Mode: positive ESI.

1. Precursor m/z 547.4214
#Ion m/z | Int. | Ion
109.1010 | 2 | 
171.1381 | 91 | C10H19O2+
172.1409 | 7 | 
199.1685 | 8 | C12H23O2+
227.2003 | 100 | C14H27O2+
228.2040 | 17 | 
311.2928 | 7 | 
Assignment: Tentatively CCCCCCCCCCCC(=O)OCCOCCOCCOCCOCCOC(=O)CCCCCCC or a related isomer (C30H58O8, [M+H]+). Elutes at 439 s.
Structure candidates for C30H58O8 [M+H]+, most likely first: CCCCCCCCCCCC(=O)OCCOCCOCCOCCOCCOC(=O)CCCCCCC (0.70); CCCCCCCCCCCC(=O)OCCOCCOCCOCCOCCOC(=O)C(CC)CCCC (0.08); something else (0.22)

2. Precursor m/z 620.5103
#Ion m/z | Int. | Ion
171.1381 | 2 | 
199.1697 | 7 | C12H23O2+
227.2005 | 100 | C14H27O2+
228.2041 | 17 | 
255.2325 | 8 | C16H31O2+
283.2606 | 3 | 
620.5137 | 5 | C34H70NO8+ (precursor)
Assignment: Tentatively CCCCCCCCCCCC(=O)OCCOCCOCCOCCOCCOC(=O)CCCCCCCCCCC or a related isomer (C34H66O8, [M+NH4]+). Elutes at 500 s.
Structure candidates for C34H66O8 [M+NH4]+, most likely first: CCCCCCCCCCCC(=O)OCCOCCOCCOCCOCCOC(=O)CCCCCCCCCCC (0.57); something else (0.43)

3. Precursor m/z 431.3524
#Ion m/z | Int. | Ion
95.0851 | 21 | C7H11+
98.9842 | 85 | 
121.0669 | 9 | 
137.0586 | 17 | 
151.0754 | 31 | C9H11O2+
161.0606 | 9 | C10H9O2+
165.0542 | 35 | C9H9O3+
165.0905 | 38 | C10H13O2+
167.0706 | 68 | C9H11O3+
177.0915 | 13 | C11H13O2+
187.1117 | 9 | C13H15O+
235.1278 | 9 | 
429.3753 | 26 | 
431.3516 | 100 | C28H47O3+ (precursor)
Assignment: Ion formula probably C28H47O3+. A better scan would help confirm this. Elutes at 513 s.

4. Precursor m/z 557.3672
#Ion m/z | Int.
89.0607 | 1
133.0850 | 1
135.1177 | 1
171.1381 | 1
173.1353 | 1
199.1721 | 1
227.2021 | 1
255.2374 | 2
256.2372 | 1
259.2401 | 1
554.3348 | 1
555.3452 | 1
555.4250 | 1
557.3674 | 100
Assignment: The ion is C28H54NaO9+. A better scan would help confirm this. Elutes at 362 s.

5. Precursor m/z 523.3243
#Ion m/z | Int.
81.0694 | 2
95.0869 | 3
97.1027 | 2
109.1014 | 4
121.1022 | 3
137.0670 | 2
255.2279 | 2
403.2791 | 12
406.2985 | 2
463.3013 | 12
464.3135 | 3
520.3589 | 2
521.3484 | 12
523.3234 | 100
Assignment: Likely formula C27H48O8 ([M+Na]+, ion C27H48NaO8+). Elutes at 358 s.

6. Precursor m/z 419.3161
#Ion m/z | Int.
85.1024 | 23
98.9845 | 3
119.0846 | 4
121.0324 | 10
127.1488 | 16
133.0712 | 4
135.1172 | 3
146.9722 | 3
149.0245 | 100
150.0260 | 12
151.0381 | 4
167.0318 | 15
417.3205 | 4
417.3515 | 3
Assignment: Likely formula C26H42O4 ([M+H]+, ion C26H43O4+). Elutes at 482 s.

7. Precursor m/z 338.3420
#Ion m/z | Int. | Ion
81.0710 | 9 | 
83.0854 | 23 | C6H11+
93.0703 | 9 | C7H9+
95.0872 | 9 | 
97.1012 | 18 | C7H13+
100.0758 | 8 | C5H10NO+
111.1155 | 10 | 
121.1015 | 10 | C9H13+
128.1070 | 12 | C7H14NO+
135.1162 | 9 | C10H15+
142.1235 | 7 | C8H16NO+
303.3037 | 9 | C22H39+ loss of H2O + NH3
321.3157 | 34 | C22H41O+ loss of NH3
338.3416 | 100 | C22H44NO+ (precursor)
Assignment: Likely formula C22H43NO ([M+H]+, ion C22H44NO+). Elutes at 459 s.

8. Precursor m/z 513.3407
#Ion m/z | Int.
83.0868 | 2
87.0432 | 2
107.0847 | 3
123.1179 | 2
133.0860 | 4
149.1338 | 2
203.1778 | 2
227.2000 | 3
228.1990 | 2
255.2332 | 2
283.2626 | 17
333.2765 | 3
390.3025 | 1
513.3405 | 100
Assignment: Neutral losses: C6H12O6 to 333.2765. Low-mass fragments fit 133.0860 C6H13O3+. Elutes at 368 s.

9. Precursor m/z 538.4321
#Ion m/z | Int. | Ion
89.0598 | 3 | 
133.0861 | 3 | 
283.2629 | 100 | C18H35O2+
284.2669 | 18 | 
521.4040 | 3 | 
Assignment: [M+NH4]+ of C28H56O8; probably CCCCCCCCCCCCCCCC(=O)OCCOCCOCCOCCOCCOCCO or a near isomer. Likely class: Fatty Acyls. Elutes at 387 s.
Structure candidates for C28H56O8 [M+NH4]+, most likely first: CCCCCCCCCCCCCCCC(=O)OCCOCCOCCOCCOCCOCCO (0.72); something else (0.28)

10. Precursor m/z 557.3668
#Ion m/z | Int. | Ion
81.0704 | 1 | C6H9+
89.0619 | 1 | 
119.0859 | 1 | C9H11+
133.0842 | 1 | 
133.1031 | 1 | 
171.1371 | 1 | C10H19O2+
172.1402 | 1 | 
245.2293 | 1 | 
255.2299 | 1 | 
256.2346 | 1 | 
259.2388 | 1 | 
413.2513 | 1 | C20H38NaO7+
555.3646 | 1 | 
557.3660 | 100 | C28H54NaO9+ (precursor)
Assignment: Tentatively CCCCCCCCCCCCCCCC(=O)OCCOCCOCCOCCOCCOCC(=O)O or a related isomer (C28H54O9, [M+Na]+). A better scan would help confirm this. Elutes at 362 s.
Structure candidates for C28H54O9 [M+Na]+, most likely first: CCCCCCCCCCCCCCCC(=O)OCCOCCOCCOCCOCCOCC(=O)O (0.69); something else (0.31)

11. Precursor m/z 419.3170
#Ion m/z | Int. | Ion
85.1013 | 15 | C6H13+
121.0294 | 7 | C7H5O2+
127.1475 | 9 | C9H19+
128.1107 | 2 | 
133.1066 | 2 | 
149.0237 | 100 | C8H5O3+
149.1306 | 3 | 
150.0272 | 10 | 
157.0996 | 2 | 
167.0285 | 6 | 
193.1170 | 2 | 
244.0468 | 2 | 
417.3114 | 2 | 
417.3575 | 3 | 
Assignment: Tentatively Diisononyl phthalate, CC(C)CCCCCCOC(=O)c1ccccc1C(=O)OCCCCCCC(C)C or a related isomer (C26H42O4, [M+H]+). Elutes at 487 s.
Structure candidates for C26H42O4 [M+H]+, most likely first: Diisononyl phthalate, CC(C)CCCCCCOC(=O)c1ccccc1C(=O)OCCCCCCC(C)C (0.41); Dinonyl phthalate, CCCCCCCCCOC(=O)c1ccccc1C(=O)OCCCCCCCCC (0.05); Bis(3,5,5-trimethylhexyl) phthalate, CC(CCOC(=O)c1ccccc1C(=O)OCCC(C)CC(C)(C)C)CC(C)(C)C (0.04); something else (0.50)

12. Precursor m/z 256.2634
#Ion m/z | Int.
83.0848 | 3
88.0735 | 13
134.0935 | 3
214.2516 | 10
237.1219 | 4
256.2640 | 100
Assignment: Ion formula probably C16H34NO+. Elutes at 361 s.

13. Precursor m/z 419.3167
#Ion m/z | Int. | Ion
85.1024 | 12 | 
86.1053 | 2 | 
89.0610 | 2 | 
95.0883 | 2 | 
121.0274 | 4 | 
127.1471 | 2 | 
135.1166 | 2 | 
142.0762 | 2 | 
149.0244 | 100 | C8H5O3+
150.0276 | 11 | 
227.2003 | 9 | C14H27O2+
283.1772 | 2 | 
339.3589 | 2 | 
417.3194 | 2 | 
Assignment: Likely formula C26H42O4 ([M+H]+, ion C26H43O4+). A better scan would help confirm this. Elutes at 485 s.
Structure candidates for C26H42O4 [M+H]+, most likely first: Diisononyl phthalate, CC(C)CCCCCCOC(=O)c1ccccc1C(=O)OCCCCCCC(C)C (0.23); bis(4,5-dimethylheptyl) benzene-1,2-dicarboxylate, CCC(C)C(C)CCCOC(=O)c1ccccc1C(=O)OCCCC(C)C(C)CC (0.05); 2-(15-methylheptadecoxycarbonyl)benzoic acid, CCC(C)CCCCCCCCCCCCCCOC(=O)c1ccccc1C(=O)O (0.05); Octyl decyl phthalate, CCCCCCCCCCOC(=O)c1ccccc1C(=O)OCCCCCCCC (0.04); Dinonyl phthalate, CCCCCCCCCOC(=O)c1ccccc1C(=O)OCCCCCCCCC (0.04); something else (0.59)

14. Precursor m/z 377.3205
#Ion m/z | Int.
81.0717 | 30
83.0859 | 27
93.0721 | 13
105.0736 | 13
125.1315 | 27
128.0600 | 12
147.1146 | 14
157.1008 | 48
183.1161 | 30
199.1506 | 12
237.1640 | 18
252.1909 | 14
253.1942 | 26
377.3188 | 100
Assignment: Ion formula probably C28H41+. A better scan would help confirm this. Elutes at 524 s.

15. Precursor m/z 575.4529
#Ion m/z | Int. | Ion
85.1020 | 2 | 
95.0869 | 2 | 
171.1380 | 31 | C10H19O2+
172.1399 | 2 | 
199.1693 | 100 | C12H23O2+
200.1730 | 7 | 
227.2005 | 92 | C14H27O2+
228.2032 | 12 | 
255.2327 | 33 | C16H31O2+
256.2386 | 5 | 
Assignment: [M+H]+ of C32H62O8; probably CCCCCCCCCCCC(=O)OCCOCCOCCOCCOCCOC(=O)CCCCCCCCC or a near isomer. Elutes at 471 s.
Structure candidates for C32H62O8 [M+H]+, most likely first: CCCCCCCCCCCC(=O)OCCOCCOCCOCCOCCOC(=O)CCCCCCCCC (0.71); something else (0.29)

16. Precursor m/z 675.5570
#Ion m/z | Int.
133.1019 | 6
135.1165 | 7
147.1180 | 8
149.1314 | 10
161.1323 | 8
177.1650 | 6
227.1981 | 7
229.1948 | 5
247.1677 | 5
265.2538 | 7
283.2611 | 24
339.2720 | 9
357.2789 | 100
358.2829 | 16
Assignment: Low-mass fragments fit 161.1323 C12H17+, 135.1165 C10H15+, 133.1019 C10H13+. Elutes at 487 s.

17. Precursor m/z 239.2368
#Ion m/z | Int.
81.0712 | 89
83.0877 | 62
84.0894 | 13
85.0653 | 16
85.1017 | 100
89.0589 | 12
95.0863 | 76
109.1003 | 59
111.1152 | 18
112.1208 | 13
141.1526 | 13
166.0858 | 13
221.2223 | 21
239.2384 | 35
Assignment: Ion formula probably C16H31O+. Another ion of the same compound would help confirm this. Elutes at 404 s.

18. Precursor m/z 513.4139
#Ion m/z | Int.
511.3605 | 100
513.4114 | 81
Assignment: Ion formula probably C28H58NaO6+. Another ion of the same compound would help confirm this. Elutes at 457 s.

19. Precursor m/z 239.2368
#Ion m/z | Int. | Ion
79.0532 | 9 | 
81.0701 | 7 | C6H9+
83.0857 | 34 | C6H11+
85.1018 | 64 | C6H13+
89.0589 | 9 | 
95.0849 | 100 | C7H11+
97.1005 | 42 | C7H13+
101.0960 | 20 | C6H13O+
109.1012 | 53 | C8H13+
111.1171 | 12 | C8H15+
113.1305 | 9 | 
123.1220 | 14 | 
133.0856 | 17 | 
138.9867 | 8 | 
Assignment: Ion formula probably C16H31O+. May be an in-source fragment. Elutes at 403 s.

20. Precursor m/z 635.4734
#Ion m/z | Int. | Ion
171.1380 | 96 | C10H19O2+
172.1414 | 8 | 
199.1694 | 7 | C12H23O2+
227.2004 | 100 | C14H27O2+
228.2039 | 15 | 
311.2947 | 21 | C20H39O2+
312.2978 | 3 | 
Assignment: Tentatively CCCCCCCCCCCC(=O)OCCOCCOCCOCCOCCOCCOCCOC(=O)CCCCCCC or a related isomer (C34H66O10, [M+H]+). Elutes at 428 s.
Structure candidates for C34H66O10 [M+H]+, most likely first: CCCCCCCCCCCC(=O)OCCOCCOCCOCCOCCOCCOCCOC(=O)CCCCCCC (0.69); something else (0.31)

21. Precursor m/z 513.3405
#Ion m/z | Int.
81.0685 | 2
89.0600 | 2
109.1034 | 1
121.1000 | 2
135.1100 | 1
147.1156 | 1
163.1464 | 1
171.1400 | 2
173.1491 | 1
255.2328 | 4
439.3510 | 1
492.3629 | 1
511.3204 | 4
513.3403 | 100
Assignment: Low-mass fragments fit 89.0600 C4H9O2+. Elutes at 365 s.

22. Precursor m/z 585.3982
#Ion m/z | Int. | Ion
83.0867 | 1 | 
89.0604 | 1 | C4H9O2+
171.1389 | 1 | C10H19O2+
191.1799 | 1 | C14H23+
199.1821 | 1 | 
283.2635 | 7 | C18H35O2+
284.2625 | 1 | 
311.2890 | 1 | 
385.2209 | 1 | C18H34NaO7+
441.2847 | 1 | C22H42NaO7+
565.4379 | 1 | 
582.3875 | 1 | 
583.3795 | 3 | 
585.3979 | 100 | C30H58NaO9+ (precursor)
Assignment: Tentatively CCCCCCCCCCCCCCCCCC(=O)OCCOCCOCCOCCOCCOCC(=O)O or a related isomer (C30H58O9, [M+Na]+). A better scan would help confirm this. Elutes at 400 s.
Structure candidates for C30H58O9 [M+Na]+, most likely first: CCCCCCCCCCCCCCCCCC(=O)OCCOCCOCCOCCOCCOCC(=O)O (0.65); something else (0.35)

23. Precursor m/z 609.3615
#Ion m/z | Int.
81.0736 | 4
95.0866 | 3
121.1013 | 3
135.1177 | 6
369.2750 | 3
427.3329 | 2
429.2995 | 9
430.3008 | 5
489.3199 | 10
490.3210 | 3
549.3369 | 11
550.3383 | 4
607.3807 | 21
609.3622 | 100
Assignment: Neutral losses: C6H12O6 to 429.2995. Low-mass fragments fit 121.1013 C9H13+. Elutes at 358 s.

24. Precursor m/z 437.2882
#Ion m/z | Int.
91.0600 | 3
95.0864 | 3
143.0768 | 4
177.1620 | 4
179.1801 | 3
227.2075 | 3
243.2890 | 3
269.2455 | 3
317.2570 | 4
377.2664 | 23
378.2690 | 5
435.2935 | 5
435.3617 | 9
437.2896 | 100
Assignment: Ion formula probably C23H42NaO6+. Elutes at 363 s.

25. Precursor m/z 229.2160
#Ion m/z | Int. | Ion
85.1012 | 57 | C6H13+
89.0601 | 72 | 
101.0527 | 9 | 
103.0763 | 73 | C5H11O2+
107.0691 | 11 | 
109.1010 | 10 | C8H13+
115.0774 | 9 | 
117.0914 | 11 | C6H13O2+
121.0843 | 11 | 
125.1014 | 12 | 
133.1001 | 14 | 
149.1324 | 9 | C11H17+ loss of C3H12O2
187.1560 | 10 | 
229.2164 | 100 | C14H29O2+ (precursor)
Assignment: Likely formula C14H28O2 ([M+H]+, ion C14H29O2+). A better scan would help confirm this. Elutes at 357 s.
Structure candidates for C14H28O2 [M+H]+, most likely first: Ethyl dodecanoate, CCCCCCCCCCCC(=O)OCC (0.07); Myristic acid, CCCCCCCCCCCCCC(=O)O (0.07); something else (0.86)

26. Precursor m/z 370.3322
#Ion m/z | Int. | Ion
94.0610 | 5 | 
95.0863 | 5 | C7H11+
98.0572 | 4 | 
112.0750 | 19 | C6H10NO+
116.0715 | 8 | C5H10NO2+
122.0943 | 5 | 
281.2461 | 5 | 
292.2965 | 4 | 
304.3021 | 4 | 
322.3110 | 7 | C21H40NO+ loss of CH4O2
334.3106 | 100 | C22H40NO+ loss of 2 H2O
335.3125 | 18 | 
352.3216 | 41 | C22H42NO2+ loss of H2O
353.3317 | 9 | 
Assignment: The ion is C22H44NO3+. A better scan would help confirm this. Elutes at 369 s.

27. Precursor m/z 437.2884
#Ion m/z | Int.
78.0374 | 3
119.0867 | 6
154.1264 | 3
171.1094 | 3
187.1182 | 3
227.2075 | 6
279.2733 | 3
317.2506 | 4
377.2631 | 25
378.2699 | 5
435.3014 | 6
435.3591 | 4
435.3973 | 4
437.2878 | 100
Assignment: Ion formula probably C23H42NaO6+. A better scan would help confirm this. Elutes at 362 s.

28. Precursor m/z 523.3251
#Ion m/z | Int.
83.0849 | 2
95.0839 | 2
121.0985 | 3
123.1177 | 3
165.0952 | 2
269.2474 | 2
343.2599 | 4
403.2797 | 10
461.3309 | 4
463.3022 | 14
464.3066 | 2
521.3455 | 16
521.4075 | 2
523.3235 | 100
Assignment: Ion formula probably C27H48NaO8+. A better scan would help confirm this. Elutes at 359 s.

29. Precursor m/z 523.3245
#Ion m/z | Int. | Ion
79.0549 | 2 | C6H7+
93.0705 | 3 | C7H9+
95.0846 | 5 | C7H11+
109.1016 | 3 | C8H13+
119.0869 | 2 | 
149.1319 | 2 | C11H17+
179.1782 | 2 | 
269.2437 | 2 | 
343.2620 | 3 | C21H36NaO2+
403.2829 | 5 | 
463.3018 | 10 | C25H44NaO6+ loss of C2H4O2
520.3441 | 2 | 
521.3471 | 12 | 
523.3243 | 100 | C27H48NaO8+ (precursor)
Assignment: Ion formula probably C27H48NaO8+. Elutes at 358 s.
Structure candidates for C27H48O8 [M+Na]+, most likely first: 2,3-diacetyloxypropyl 12-acetyloxyoctadecanoate, CCCCCCC(CCCCCCCCCCC(=O)OCC(COC(C)=O)OC(C)=O)OC(C)=O (0.21); something else (0.79)

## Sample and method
Organism: Homo sapiens
Instrument: maXis
Study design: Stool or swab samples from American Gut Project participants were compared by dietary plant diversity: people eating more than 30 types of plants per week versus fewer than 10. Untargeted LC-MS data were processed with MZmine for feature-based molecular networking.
Sample metadata: method: maXis QTOF LC-MS
Data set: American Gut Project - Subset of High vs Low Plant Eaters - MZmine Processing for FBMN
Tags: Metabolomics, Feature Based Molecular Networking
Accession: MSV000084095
